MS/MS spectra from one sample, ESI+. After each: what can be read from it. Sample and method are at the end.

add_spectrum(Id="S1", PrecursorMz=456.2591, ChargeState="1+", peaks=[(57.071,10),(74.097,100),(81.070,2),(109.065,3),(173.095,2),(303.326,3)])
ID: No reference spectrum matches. Tentative formulas, best first: C23H38NO8+, score 0.75. By mass alone: 74.097 C4H12N+. Retention time: 7.8 min.

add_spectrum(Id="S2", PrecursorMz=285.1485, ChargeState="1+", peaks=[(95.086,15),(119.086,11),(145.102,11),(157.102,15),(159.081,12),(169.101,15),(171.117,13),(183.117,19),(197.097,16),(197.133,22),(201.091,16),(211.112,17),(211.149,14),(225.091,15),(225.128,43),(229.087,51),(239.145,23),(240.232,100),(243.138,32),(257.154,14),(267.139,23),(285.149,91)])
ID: Ion formula C18H21O3+; adduct and structure open. Confidence 0.99. Retention time: 7.9 min.
Fragment ions: 285.149 C18H21O3+ (precursor); 267.139 C18H19O2+ (loss of H2O); 257.154 C17H21O2+ (loss of CO); 243.138 C16H19O2+ (loss of C2H2O); 229.087 C14H13O3+ (loss of C4H8); 225.128 C16H17O+ (loss of C2H4O2); 225.091 C15H13O2+ (loss of C3H8O); 211.149 C16H19+ (loss of C2H2O3); 211.112 C15H15O+ (loss of C3H6O2); 201.091 C13H13O2+ (loss of C5H8O); 197.133 C15H17+ (loss of C3H4O3); 197.097 C14H13O+ (loss of C4H8O2); 183.117 C14H15+; 171.117 C13H15+; 169.101 C13H13+; 159.081 C11H11O+; 157.102 C12H13+; 145.102 C11H13+; 119.086 C9H11+; 95.086 C7H11+

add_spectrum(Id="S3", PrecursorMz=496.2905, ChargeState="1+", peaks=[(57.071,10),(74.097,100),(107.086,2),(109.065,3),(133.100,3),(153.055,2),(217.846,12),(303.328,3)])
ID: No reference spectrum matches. Tentative formulas, best first: C26H42NO8+, score 0.54. If C26H42NO8+: assigned ions: 74.097 C4H12N+, 57.071 C4H9+. Retention time: 8.0 min.

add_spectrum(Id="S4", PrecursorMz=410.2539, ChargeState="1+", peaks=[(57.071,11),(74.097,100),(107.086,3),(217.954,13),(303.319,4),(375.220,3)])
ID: Tentative composition C22H36NO6+. Confidence 0.68. Retention time: 8.2 min.
Candidates for C22H35NO6 [M+H]+, with the chance of each: CCCCNC(=O)C1OC2OC3(CCCCC3)OC2C2OC3(CCCCC3)OC12 0.25; other 0.75
Fragment ions: 74.097 C4H12N+; 57.071 C4H9+

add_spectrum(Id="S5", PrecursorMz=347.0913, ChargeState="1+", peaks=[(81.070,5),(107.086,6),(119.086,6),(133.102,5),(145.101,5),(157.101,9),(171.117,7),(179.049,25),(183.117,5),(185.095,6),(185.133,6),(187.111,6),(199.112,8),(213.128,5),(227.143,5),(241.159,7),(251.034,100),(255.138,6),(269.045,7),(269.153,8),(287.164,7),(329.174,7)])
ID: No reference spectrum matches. No confident formula. By mass alone: 145.101 C11H13+, 133.102 C10H13+, 119.086 C9H11+, 107.086 C8H11+, 81.070 C6H9+. Retention time: 8.3 min.

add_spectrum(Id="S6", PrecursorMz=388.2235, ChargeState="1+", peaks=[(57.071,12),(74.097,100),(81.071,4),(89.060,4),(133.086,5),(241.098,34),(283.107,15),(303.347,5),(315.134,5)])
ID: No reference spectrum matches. Tentative formulas, best first: C21H30N3O4+, score 0.69. If right, neutral C21H29N3O4, [M+H]+. If C21H30N3O4+: peaks explained: 315.134 C17H19N2O4+, 241.098 C14H13N2O2+, 74.097 C4H12N+, 57.071 C4H9+. Retention time: 8.5 min.

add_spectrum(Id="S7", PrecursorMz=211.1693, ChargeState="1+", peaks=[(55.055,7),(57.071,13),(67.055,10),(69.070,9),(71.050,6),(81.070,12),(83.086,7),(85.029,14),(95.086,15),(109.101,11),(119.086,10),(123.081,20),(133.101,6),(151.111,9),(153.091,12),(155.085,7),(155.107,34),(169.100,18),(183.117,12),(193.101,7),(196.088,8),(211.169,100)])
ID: Likely formula C13H22O2 ([M+H]+, ion C13H23O2+). Confidence 0.72. Retention time: 8.7 min.
Fragment ions: 211.169 C13H23O2+ (precursor); 155.107 C9H15O2+ (loss of C4H8); 153.091 C9H13O2+ (loss of C4H10); 133.101 C10H13+ (loss of C3H10O2); 123.081 C8H11O+ (loss of C5H12O); 109.101 C8H13+; 95.086 C7H11+; 85.029 C4H5O2+; 83.086 C6H11+; 81.070 C6H9+; 71.050 C4H7O+; 69.070 C5H9+; 67.055 C5H7+; 57.071 C4H9+; 55.055 C4H7+

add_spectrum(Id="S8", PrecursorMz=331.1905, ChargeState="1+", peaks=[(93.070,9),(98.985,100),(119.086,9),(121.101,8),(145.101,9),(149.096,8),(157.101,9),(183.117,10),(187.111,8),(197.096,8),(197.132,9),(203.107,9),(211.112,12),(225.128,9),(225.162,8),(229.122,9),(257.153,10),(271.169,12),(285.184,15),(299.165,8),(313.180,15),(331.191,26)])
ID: Ion formula C20H27O4+; adduct and structure open. Some main peaks are unassigned, so the spectrum may be mixed. Retention time: 8.7 min.

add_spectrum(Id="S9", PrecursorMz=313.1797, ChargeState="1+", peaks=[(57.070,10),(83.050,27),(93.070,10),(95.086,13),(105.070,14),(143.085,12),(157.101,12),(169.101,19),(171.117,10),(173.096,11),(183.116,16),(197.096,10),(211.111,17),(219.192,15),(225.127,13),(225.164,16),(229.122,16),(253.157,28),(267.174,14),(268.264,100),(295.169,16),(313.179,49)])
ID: Ion formula C20H25O3+; adduct and structure open. Retention time: 8.9 min.

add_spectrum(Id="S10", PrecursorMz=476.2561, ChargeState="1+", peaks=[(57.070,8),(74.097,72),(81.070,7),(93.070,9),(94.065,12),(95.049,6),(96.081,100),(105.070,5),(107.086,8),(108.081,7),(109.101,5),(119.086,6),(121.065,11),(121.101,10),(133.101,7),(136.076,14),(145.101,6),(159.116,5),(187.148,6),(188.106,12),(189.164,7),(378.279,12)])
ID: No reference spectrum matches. No confident formula. By mass alone: 136.076 C8H10NO+, 121.101 C9H13+, 121.065 C8H9O+, 119.086 C9H11+, 109.101 C8H13+, 108.081 C7H10N+, 107.086 C8H11+, 105.070 C8H9+, 96.081 C6H10N+, 95.049 C6H7O+, 94.065 C6H8N+, 93.070 C7H9+, 81.070 C6H9+, 74.097 C4H12N+, 57.070 C4H9+. Retention time: 9.0 min.

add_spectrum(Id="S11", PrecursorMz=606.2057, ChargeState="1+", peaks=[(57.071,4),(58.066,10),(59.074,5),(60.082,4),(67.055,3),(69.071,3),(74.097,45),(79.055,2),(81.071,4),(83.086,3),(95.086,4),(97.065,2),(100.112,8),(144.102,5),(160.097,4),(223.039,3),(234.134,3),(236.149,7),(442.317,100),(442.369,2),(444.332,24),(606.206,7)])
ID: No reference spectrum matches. No confident formula. By mass alone: 144.102 C7H14NO2+, 100.112 C6H14N+, 74.097 C4H12N+. Retention time: 9.1 min.

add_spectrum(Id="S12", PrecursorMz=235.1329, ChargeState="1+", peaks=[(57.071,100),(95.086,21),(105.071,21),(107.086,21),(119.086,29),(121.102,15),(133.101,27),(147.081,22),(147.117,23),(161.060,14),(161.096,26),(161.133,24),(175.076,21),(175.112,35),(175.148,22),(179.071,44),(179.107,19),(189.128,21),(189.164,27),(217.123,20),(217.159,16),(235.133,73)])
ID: Likely formula C14H18O3 ([M+H]+, ion C14H19O3+). Confidence 0.72. Retention time: 9.1 min.
Candidates for C14H18O3 [M+H]+, with the chance of each: CC(C)=CC1=C(C)C(C)C2C(=O)OC(=O)C2C1 0.04; CC(C)=CCC1C(C)=CCC2C(=O)OC(=O)C21 0.04; CC(C)=CCCC1=CCC2C(=O)OC(=O)C2C1 0.03; other 0.89
Fragment ions: 235.133 C14H19O3+ (precursor); 217.123 C14H17O2+ (loss of H2O); 189.128 C13H17O+ (loss of CH2O2); 179.107 C11H15O2+ (loss of C3H4O); 179.071 C10H11O3+ (loss of C4H8); 175.112 C12H15O+ (loss of C2H4O2); 175.076 C11H11O2+ (loss of C3H8O); 161.133 C12H17+ (loss of C2H2O3); 161.096 C11H13O+ (loss of C3H6O2); 161.060 C10H9O2+ (loss of C4H10O); 147.117 C11H15+ (loss of C3H4O3); 147.081 C10H11O+ (loss of C4H8O2); 133.101 C10H13+; 121.102 C9H13+; 119.086 C9H11+; 107.086 C8H11+; 105.071 C8H9+; 95.086 C7H11+; 57.071 C4H9+

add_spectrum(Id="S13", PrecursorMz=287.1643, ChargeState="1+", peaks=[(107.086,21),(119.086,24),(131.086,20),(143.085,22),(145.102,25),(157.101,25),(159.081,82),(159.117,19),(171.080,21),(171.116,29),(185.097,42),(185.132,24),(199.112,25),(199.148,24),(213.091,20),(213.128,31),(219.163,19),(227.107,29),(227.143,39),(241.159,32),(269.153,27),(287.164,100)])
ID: Likely formula C18H22O3 ([M+H]+, ion C18H23O3+). Likely class: Prenol lipids. Confidence 0.83. Retention time: 9.1 min.
Candidates for C18H22O3 [M+H]+, with the chance of each: Cc1ccc2c(c1)C(=O)CC1C(C)(C(=O)O)CCCC21C 0.10; CC(=O)c1ccc2c(c1)C1(C)CCCC2(C)C1CC(=O)O 0.05; other 0.85
Fragment ions: 287.164 C18H23O3+ (precursor); 241.159 C17H21O+ (loss of CH2O2); 227.143 C16H19O+ (loss of C2H4O2); 227.107 C15H15O2+ (loss of C3H8O); 213.128 C15H17O+ (loss of C3H6O2); 213.091 C14H13O2+ (loss of C4H10O); 199.148 C15H19+ (loss of C3H4O3); 199.112 C14H15O+ (loss of C4H8O2); 185.132 C14H17+; 185.097 C13H13O+; 171.116 C13H15+; 171.080 C12H11O+; 159.117 C12H15+; 159.081 C11H11O+; 157.101 C12H13+; 145.102 C11H13+; 143.085 C11H11+; 131.086 C10H11+; 119.086 C9H11+; 107.086 C8H11+

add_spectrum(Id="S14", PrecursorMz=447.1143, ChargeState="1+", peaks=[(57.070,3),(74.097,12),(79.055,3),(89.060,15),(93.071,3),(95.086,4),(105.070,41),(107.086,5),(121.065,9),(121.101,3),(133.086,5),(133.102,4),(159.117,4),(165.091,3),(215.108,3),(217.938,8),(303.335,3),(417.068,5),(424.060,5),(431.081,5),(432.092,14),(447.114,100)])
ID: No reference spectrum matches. No confident formula. By mass alone: 159.117 C12H15+, 133.102 C10H13+, 133.086 C6H13O3+, 121.101 C9H13+, 121.065 C8H9O+, 107.086 C8H11+, 105.070 C8H9+, 95.086 C7H11+, 89.060 C4H9O2+, 74.097 C4H12N+, 57.070 C4H9+. Retention time: 9.1 min.

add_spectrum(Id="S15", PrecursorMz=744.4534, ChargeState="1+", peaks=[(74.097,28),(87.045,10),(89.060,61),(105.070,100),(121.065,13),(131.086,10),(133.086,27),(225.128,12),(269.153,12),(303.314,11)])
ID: Tentative composition C38H66NO13+. Confidence 0.89. Retention time: 9.2 min.
Fragment ions: 225.128 C16H17O+; 133.086 C6H13O3+; 131.086 C10H11+; 121.065 C8H9O+; 105.070 C8H9+; 89.060 C4H9O2+; 87.045 C4H7O2+

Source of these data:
Source given for the study: environmental samples
Acquired on: Q Exactive HF
Preparation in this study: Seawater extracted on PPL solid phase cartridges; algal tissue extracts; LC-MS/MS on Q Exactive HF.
Extract: PPL solid phase extraction
Material: seawater dissolved organic matter
Setting: kelp forest site 1
Water position: Mid_water
Project: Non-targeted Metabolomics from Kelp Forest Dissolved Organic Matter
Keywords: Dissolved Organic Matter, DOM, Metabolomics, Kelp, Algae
